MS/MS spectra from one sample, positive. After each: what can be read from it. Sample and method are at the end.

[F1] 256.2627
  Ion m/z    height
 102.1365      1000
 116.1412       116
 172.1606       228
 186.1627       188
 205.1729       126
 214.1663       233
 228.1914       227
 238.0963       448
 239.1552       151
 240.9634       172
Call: Tentative composition C16H34NO+. Much of the strong signal is not assigned to this ion. Elutes at 567 s.

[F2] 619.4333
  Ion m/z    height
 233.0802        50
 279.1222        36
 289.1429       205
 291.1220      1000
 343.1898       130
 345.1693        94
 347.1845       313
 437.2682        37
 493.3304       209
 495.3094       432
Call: Tentative formulas, best first: C40H59O5+ (100% of fragment height). The first would be C40H58O5 as [M+H]+. If C40H59O5+: fragment formulas: 495.3094 C31H43O5+, 493.3304 C32H45O4+, 347.1845 C20H27O5+, 345.1693 C20H25O5+, 343.1898 C21H27O4+, 291.1220 C16H19O5+, 289.1429 C17H21O4+, 233.0802 C13H13O4+. Elutes at 568 s.

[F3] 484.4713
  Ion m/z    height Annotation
  95.0849       818  C7H11+
  97.1006       613  C7H13+
 109.1007       833  C8H13+
 111.1163       501  C8H15+
 123.1164       635  C9H15+
 137.1324       424 C10H17+
 147.0800      1000
 148.0834       459
 151.1481       223 C11H19+
 466.4607       412 C30H60NO2+ loss of H2O
Call: Tentative composition C30H62NO3+. Another ion of the same compound would help confirm this. (p = 0.77). Elutes at 559 s.

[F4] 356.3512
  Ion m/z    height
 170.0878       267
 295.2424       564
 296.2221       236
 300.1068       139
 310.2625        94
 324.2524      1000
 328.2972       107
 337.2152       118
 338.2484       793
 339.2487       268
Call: Tentative composition C22H46NO2+. Elutes at 566 s.

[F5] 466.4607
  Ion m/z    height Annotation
  95.0850      1000  C7H11+
  97.1006       751  C7H13+
 109.1008       975  C8H13+
 111.1164       566  C8H15+
 123.1165       682  C9H15+
 137.1322       434 C10H17+
 151.1478       284 C11H19+
 403.4286       340 C29H55+ loss of CH5NO2
 448.4541       387
 466.4624       267 C30H60NO2+ (precursor)
Call: Tentative composition C30H60NO2+. (p = 0.76). Elutes at 559 s.

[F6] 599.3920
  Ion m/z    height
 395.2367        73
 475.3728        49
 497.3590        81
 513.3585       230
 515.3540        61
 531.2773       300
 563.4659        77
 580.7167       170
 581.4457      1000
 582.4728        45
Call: Tentative composition C36H55O7+. Much of the strong signal is not assigned to this ion. Elutes at 560 s.

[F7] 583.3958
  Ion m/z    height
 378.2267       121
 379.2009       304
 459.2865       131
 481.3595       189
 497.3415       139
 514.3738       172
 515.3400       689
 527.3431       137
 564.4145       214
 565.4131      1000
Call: Tentative composition C36H55O6+. This scan alone may not settle the call. Much of the strong signal is not assigned to this ion. Elutes at 565 s.

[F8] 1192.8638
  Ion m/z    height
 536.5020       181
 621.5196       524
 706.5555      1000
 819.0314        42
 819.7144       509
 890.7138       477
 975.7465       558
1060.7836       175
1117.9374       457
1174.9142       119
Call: Ion C61H114N11O12+, likely [M+H]+ of C61H113N11O12; structure open. This scan alone may not settle the call. (p = 0.86). Elutes at 562 s.
Possible structures for C61H113N11O12 [M+H]+ (probability): CCCCCCCCC(C)C(=O)N1CCCC1C(=O)NC(CC(C)CC(O)CCCC)C(=O)NC(C)C(=O)NC(C)(C)C(=O)NC(C)(C)C(=O)NC(C(=O)NC(C)C(=O)NC(C)(C)C(=O)NC(C)(C)C(=O)NC(C)CN(C)CCO)C(C)CC (in silico), p=0.13; something else, p=0.87

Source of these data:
Source given for the study: soil microbial community
Instrument: LTQ Orbitrap Velos Pro
Study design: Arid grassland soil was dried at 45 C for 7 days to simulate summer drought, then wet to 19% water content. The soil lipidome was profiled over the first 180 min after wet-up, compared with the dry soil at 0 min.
Material: arid grassland soil
Treatment: dry soil, no rewetting
Time: 0 min after wet-up
Method: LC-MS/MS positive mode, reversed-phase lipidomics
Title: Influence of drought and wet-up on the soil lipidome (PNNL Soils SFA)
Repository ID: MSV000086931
